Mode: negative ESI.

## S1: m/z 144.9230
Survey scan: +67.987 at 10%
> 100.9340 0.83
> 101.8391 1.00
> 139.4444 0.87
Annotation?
Reads as metal adduct ion. This scan alone may not settle the call. Estimated probability 0.73. Retention 747 s. CE 15.

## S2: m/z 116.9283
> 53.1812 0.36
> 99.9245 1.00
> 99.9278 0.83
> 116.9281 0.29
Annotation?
Reads as inorganic or metal-containing ion. This scan alone may not settle the call. Estimated probability 0.76. Retention 728 s. CE 15.

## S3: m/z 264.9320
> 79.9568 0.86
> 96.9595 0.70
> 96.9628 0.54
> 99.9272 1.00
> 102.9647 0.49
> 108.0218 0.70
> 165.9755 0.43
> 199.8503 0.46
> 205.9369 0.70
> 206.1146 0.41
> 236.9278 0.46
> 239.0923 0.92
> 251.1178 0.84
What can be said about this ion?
Reads as inorganic or metal-containing ion. This scan alone may not settle the call. Estimated probability 0.78. The spectrum may be mixed. Retention 768 s. CE 15.

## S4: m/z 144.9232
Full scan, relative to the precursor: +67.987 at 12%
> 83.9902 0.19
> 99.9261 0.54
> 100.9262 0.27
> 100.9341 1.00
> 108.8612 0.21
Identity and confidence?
Reads as inorganic or metal-containing ion. This scan alone may not settle the call. Estimated probability 0.77. Retention 763 s. CE 15.

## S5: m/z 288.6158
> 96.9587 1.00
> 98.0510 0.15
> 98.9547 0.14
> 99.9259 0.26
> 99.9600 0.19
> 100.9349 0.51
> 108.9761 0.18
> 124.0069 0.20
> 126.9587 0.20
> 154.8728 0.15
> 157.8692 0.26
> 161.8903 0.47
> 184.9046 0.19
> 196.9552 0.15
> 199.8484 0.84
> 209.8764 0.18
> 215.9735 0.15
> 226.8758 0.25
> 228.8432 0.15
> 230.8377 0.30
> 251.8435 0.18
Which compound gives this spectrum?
Reads as multiply charged ion. Another ion of the same compound would help confirm this. Estimated probability 0.90. Retention 812 s. CE 15.

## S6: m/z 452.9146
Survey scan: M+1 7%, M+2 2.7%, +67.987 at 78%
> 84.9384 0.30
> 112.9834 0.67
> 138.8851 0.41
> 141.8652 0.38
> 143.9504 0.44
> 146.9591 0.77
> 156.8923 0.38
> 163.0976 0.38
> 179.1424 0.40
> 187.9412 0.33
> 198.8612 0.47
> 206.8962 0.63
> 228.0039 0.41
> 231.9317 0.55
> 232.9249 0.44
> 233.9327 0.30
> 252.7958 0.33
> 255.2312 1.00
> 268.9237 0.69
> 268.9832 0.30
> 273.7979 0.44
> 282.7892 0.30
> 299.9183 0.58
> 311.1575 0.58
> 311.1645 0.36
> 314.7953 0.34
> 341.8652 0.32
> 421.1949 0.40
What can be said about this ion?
Reads as inorganic or metal-containing ion. This scan alone may not settle the call. Estimated probability 0.78. Retention 804 s. CE 15.

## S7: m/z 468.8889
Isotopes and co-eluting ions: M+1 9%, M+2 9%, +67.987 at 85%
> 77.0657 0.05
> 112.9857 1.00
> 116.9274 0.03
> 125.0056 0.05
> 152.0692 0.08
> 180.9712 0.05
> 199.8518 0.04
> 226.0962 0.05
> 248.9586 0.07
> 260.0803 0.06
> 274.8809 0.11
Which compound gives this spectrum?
Reads as inorganic or metal-containing ion. Estimated probability 0.80. Retention 800 s. CE 15.

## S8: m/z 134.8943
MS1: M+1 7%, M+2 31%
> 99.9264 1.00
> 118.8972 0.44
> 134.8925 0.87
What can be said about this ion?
Reads as inorganic or metal-containing ion. This scan alone may not settle the call. Estimated probability 0.78. Retention 731 s. CE 15.

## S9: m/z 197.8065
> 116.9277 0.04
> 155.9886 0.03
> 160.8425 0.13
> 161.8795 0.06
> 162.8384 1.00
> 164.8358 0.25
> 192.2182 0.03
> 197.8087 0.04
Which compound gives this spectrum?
Reads as inorganic or metal-containing ion. Estimated probability 0.80. Retention 815 s. CE 15.

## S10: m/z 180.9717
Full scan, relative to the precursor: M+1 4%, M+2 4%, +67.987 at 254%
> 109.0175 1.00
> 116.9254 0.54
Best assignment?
Reads as inorganic or metal-containing ion. This scan alone may not settle the call. Estimated probability 0.78. Retention 785 s. CE 15.

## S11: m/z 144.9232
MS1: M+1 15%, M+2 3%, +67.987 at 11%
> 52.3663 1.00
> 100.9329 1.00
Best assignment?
Reads as inorganic or metal-containing ion. This scan alone may not settle the call. Estimated probability 0.78. Retention 723 s. CE 15.

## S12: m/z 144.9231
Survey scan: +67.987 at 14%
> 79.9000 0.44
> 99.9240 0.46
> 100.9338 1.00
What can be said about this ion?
Reads as inorganic or metal-containing ion. This scan alone may not settle the call. Estimated probability 0.77. Retention 756 s. CE 15.

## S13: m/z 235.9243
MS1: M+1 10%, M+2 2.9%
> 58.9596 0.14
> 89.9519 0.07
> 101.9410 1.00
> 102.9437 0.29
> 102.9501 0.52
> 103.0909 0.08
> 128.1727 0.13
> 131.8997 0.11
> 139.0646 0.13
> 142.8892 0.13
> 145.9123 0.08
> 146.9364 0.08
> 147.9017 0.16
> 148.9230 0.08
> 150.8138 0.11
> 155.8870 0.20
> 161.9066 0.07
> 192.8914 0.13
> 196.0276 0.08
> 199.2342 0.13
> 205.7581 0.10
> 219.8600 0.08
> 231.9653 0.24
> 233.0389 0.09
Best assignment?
Reads as inorganic or metal-containing ion. This scan alone may not settle the call. Estimated probability 0.78. Retention 823 s. CE 15.

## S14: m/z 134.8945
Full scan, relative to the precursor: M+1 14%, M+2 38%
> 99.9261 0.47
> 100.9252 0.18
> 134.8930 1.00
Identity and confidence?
Reads as inorganic or metal-containing ion. This scan alone may not settle the call. Estimated probability 0.78. Retention 740 s. CE 15.

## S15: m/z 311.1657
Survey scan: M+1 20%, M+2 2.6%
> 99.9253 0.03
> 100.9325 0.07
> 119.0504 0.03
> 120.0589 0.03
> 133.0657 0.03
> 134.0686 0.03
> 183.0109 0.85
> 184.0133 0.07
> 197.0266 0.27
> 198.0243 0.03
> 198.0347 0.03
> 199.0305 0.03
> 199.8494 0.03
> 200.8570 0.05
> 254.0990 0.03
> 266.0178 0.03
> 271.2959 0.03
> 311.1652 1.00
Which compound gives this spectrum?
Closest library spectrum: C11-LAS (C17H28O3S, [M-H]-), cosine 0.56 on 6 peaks; too weak to name it. Formula candidates: C17H27O3S- 0.39. Retention 765 s. CE 15.

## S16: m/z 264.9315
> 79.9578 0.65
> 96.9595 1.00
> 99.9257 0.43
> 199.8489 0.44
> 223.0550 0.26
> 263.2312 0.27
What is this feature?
Reads as inorganic or metal-containing ion. This scan alone may not settle the call. Estimated probability 0.78. The spectrum may be mixed. Retention 732 s. CE 15.

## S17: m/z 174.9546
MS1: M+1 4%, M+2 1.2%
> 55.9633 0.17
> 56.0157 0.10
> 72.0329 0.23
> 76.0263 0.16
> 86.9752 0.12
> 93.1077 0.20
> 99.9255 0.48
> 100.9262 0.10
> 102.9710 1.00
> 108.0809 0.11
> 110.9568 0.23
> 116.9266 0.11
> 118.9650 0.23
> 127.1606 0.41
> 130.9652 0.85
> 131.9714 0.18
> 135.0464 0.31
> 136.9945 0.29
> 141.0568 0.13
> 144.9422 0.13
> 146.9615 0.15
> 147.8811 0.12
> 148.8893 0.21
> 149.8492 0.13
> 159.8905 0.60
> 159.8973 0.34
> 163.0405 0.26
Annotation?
Reads as inorganic or metal-containing ion. This scan alone may not settle the call. Estimated probability 0.78. Retention 807 s. CE 15.

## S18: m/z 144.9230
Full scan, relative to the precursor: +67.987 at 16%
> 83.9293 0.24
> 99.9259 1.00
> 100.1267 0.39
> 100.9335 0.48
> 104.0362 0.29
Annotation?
Reads as inorganic or metal-containing ion. This scan alone may not settle the call. Estimated probability 0.75. Retention 731 s. CE 15.

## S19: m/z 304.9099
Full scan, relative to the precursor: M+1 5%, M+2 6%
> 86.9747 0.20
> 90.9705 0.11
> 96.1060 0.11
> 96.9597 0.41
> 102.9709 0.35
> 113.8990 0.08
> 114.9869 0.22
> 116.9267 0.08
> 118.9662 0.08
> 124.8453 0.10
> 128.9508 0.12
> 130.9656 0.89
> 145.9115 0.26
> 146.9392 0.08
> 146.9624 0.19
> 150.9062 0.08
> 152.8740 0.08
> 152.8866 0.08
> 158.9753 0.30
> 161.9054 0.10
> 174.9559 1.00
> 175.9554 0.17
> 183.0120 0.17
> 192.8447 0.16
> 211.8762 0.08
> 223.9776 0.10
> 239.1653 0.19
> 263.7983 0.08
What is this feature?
Reads as inorganic or metal-containing ion. This scan alone may not settle the call. Estimated probability 0.78. Retention 807 s. CE 15.

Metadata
Instrument: Waters SYNAPT G2-S
